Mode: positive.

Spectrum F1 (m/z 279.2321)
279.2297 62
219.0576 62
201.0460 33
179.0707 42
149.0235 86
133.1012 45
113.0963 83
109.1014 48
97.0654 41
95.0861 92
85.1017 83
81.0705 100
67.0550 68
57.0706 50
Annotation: A weak lead: FA 18:2;O, C18H32O3, [M+H-H2O]+. Confidence 0.53. Retention 10.6 min.
Annotated peaks: 279.2297: C18H31O2+ (precursor); 133.1012: C10H13+; 113.0963: C7H13O+; 109.1014: C8H13+; 97.0654: C6H9O+; 95.0861: C7H11+; 85.1017: C6H13+; 81.0705: C6H9+; 67.0550: C5H7+; 57.0706: C4H9+

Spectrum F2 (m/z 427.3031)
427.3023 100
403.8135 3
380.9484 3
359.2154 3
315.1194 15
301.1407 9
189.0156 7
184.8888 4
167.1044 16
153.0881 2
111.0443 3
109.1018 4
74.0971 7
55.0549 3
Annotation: By mass alone: 111.0443 C6H7O2+, 109.1018 C8H13+, 74.0971 C4H12N+. Retention 10.7 min.

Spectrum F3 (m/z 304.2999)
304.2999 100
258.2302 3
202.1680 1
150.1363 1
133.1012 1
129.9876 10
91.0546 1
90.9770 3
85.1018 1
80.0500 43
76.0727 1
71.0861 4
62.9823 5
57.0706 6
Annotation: [M]+ of C21H38N; probably Cetylpyridinium, CCCCCCCCCCCCCCCC[n+]1ccccc1 or a near isomer. Class: Pyridines and derivatives. Confidence 0.81. Retention 10.7 min.
Ranked candidates for C21H38N [M]+: 46% Cetylpyridinium, CCCCCCCCCCCCCCCC[n+]1ccccc1; 54% other
Annotated peaks: 304.2999: C21H38N+ (precursor); 80.0500: C5H6N+; 71.0861: C5H11+; 57.0706: C4H9+

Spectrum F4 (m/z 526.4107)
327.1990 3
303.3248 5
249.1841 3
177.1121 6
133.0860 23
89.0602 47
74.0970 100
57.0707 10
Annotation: Candidate ion formulas, none certain: C30H56NO6+ (score 0.89, explains 71%). Assuming C30H56NO6+: assigned ions: 74.0970 C4H12N+, 57.0707 C4H9+. Retention 11.0 min.

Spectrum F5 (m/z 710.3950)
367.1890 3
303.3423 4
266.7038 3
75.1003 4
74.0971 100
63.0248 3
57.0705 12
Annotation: By mass alone: 74.0971 C4H12N+, 57.0705 C4H9+. Retention 11.0 min.

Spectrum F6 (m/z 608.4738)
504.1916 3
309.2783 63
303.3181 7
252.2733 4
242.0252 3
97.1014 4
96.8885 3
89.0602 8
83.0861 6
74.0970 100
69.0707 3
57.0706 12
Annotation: Ion formula probably C32H66NO9+. This ion alone may not settle the call. Confidence 0.75. Retention 11.1 min.
Annotated peaks: 83.0861: C6H11+; 74.0970: C4H12N+; 57.0706: C4H9+

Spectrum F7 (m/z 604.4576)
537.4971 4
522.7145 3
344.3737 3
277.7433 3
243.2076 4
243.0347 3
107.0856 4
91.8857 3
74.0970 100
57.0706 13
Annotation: Ion formula probably C36H62NO6+. Confidence 0.70. Retention 11.2 min.
Annotated peaks: 57.0706: C4H9+

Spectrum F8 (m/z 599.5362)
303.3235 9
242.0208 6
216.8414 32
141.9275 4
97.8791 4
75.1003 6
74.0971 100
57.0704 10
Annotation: By mass alone: 74.0971 C4H12N+, 57.0704 C4H9+. Retention 11.3 min.

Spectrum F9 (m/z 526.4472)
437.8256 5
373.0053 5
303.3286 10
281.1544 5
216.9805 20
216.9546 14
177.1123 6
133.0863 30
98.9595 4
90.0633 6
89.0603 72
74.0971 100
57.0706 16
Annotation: Ion formula probably C31H60NO5+. This spectrum alone may not be enough to confirm it. Confidence 0.54. Retention 11.3 min.
Annotated peaks: 74.0971: C4H12N+; 57.0706: C4H9+

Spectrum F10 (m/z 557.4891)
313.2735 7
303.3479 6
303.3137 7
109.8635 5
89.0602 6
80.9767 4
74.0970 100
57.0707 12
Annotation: Candidate ion formulas, none certain: C32H65N2O5+ (score 0.51, explains 44%). Assuming C32H65N2O5+: fragment formulas: 74.0970 C4H12N+, 57.0707 C4H9+. Retention 11.4 min.

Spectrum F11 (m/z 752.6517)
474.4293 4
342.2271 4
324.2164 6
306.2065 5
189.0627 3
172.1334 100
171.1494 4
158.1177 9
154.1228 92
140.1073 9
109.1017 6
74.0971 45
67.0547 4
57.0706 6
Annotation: By mass alone: 172.1334 C9H18NO2+, 158.1177 C8H16NO2+, 154.1228 C9H16NO+, 140.1073 C8H14NO+, 109.1017 C8H13+, 74.0971 C4H12N+. Retention 11.4 min.

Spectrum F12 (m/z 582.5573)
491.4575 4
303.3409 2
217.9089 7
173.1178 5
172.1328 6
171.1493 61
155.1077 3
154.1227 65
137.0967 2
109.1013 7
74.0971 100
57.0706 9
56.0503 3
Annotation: By mass alone: 171.1493 C9H19N2O+, 154.1227 C9H16NO+, 109.1013 C8H13+, 74.0971 C4H12N+. Candidate ion formulas, none certain: C35H72N3O3+ (score 0.34, explains 66%). Retention 11.5 min.

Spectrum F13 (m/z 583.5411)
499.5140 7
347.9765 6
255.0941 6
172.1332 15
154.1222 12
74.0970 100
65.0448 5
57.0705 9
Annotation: Candidate ion formulas, none certain: C35H71N2O4+ (score 0.75, explains 64%). Top candidate: [M+H]+ of C35H70N2O4. Assuming C35H71N2O4+: main product ions: 172.1332 C9H18NO2+, 154.1222 C9H16NO+, 74.0970 C4H12N+, 57.0705 C4H9+. Retention 11.6 min.

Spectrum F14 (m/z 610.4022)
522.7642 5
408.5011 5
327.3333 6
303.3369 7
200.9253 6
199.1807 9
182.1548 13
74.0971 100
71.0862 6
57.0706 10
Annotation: By mass alone: 74.0971 C4H12N+, 71.0862 C5H11+. Retention 11.8 min.

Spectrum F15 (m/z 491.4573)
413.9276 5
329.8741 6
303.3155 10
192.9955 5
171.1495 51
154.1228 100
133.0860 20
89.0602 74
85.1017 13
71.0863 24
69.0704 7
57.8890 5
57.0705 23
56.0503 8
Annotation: By mass alone: 171.1495 C9H19N2O+, 154.1228 C9H16NO+, 133.0860 C6H13O3+, 89.0602 C4H9O2+, 85.1017 C6H13+, 69.0704 C5H9+, 57.0705 C4H9+. Retention 11.9 min.

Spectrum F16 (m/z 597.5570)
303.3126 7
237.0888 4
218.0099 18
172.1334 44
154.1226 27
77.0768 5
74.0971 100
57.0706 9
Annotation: Candidate ion formulas, none certain: C36H73N2O4+ (score 0.77, explains 61%). Top candidate: [M+H]+ of C36H72N2O4. Assuming C36H73N2O4+: fragment formulas: 172.1334 C9H18NO2+, 154.1226 C9H16NO+, 74.0971 C4H12N+, 57.0706 C4H9+. Retention 12.0 min.

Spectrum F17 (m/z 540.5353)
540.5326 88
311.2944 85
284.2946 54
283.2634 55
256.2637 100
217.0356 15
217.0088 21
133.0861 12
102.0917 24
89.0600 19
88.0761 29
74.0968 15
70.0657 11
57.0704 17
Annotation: By mass alone: 133.0861 C6H13O3+, 102.0917 C5H12NO+, 89.0600 C4H9O2+, 88.0761 C4H10NO+, 74.0968 C4H12N+, 70.0657 C4H8N+, 57.0704 C4H9+. Retention 12.5 min.

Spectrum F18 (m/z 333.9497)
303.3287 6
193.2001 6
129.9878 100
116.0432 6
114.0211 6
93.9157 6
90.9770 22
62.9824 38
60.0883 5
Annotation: Reads as inorganic or metal-containing ion. Confidence 0.80. Retention 12.7 min.

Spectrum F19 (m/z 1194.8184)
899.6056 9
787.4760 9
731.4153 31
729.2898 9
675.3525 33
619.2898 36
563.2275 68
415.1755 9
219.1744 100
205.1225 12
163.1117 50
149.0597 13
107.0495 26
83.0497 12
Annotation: [M+NH4]+ of C73H108O12, probably Antioxidant 1010, CC(C)(C)c1cc(CCC(=O)OCC(COC(=O)CCc2cc(C(C)(C)C)c(O)c(C(C)(C)C)c2)(COC(=O)CCc2cc(C(C)(C)C)c(O)c(C(C)(C)C)c2)COC(=O)CCc2cc(C(C)(C)C)c(O)c(C(C)(C)C)c2)cc(C(C)(C)C)c1O. Confidence 0.85. Retention 12.8 min.
Ranked candidates for C73H108O12 [M+NH4]+: 85% Antioxidant 1010, CC(C)(C)c1cc(CCC(=O)OCC(COC(=O)CCc2cc(C(C)(C)C)c(O)c(C(C)(C)C)c2)(COC(=O)CCc2cc(C(C)(C)C)c(O)c(C(C)(C)C)c2)COC(=O)CCc2cc(C(C)(C)C)c(O)c(C(C)(C)C)c2)cc(C(C)(C)C)c1O; 15% other
Annotated peaks: 899.6056: C56H83O9+; 731.4153: C44H59O9+; 675.3525: C40H51O9+; 415.1755: C23H27O7+; 219.1744: C15H23O+; 205.1225: C13H17O2+; 163.1117: C11H15O+; 149.0597: C9H9O2+; 107.0495: C7H7O+ hydroxybenzyl; 83.0497: C5H7O+

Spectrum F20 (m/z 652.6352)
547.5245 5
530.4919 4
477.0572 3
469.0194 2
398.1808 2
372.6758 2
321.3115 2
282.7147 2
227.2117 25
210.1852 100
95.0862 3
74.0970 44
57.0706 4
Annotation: By mass alone: 74.0970 C4H12N+. Candidate ion formulas, none certain: C40H82N3O3+ (score 0.29, explains 60%). Retention 13.0 min.

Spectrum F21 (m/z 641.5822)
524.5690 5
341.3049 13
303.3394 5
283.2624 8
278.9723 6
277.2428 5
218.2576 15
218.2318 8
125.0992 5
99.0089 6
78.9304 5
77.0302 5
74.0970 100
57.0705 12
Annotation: By mass alone: 74.0970 C4H12N+, 57.0705 C4H9+. Candidate ion formulas, none certain: C38H77N2O5+ (score 0.27, explains 35%). Retention 13.1 min.

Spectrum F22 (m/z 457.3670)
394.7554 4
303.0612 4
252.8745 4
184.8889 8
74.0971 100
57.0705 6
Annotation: By mass alone: 74.0971 C4H12N+, 57.0705 C4H9+. Retention 13.9 min.

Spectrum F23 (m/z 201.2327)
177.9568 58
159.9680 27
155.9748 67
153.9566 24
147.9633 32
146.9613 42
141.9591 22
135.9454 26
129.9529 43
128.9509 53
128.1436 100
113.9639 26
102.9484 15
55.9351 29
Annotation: Likely formula C12H28N2 ([M+H]+, ion C12H29N2+). Some main peaks are unassigned, so the spectrum may be mixed. Retention 14.0 min.

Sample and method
MS platform: Q Exactive HF
Run type: blank
Study: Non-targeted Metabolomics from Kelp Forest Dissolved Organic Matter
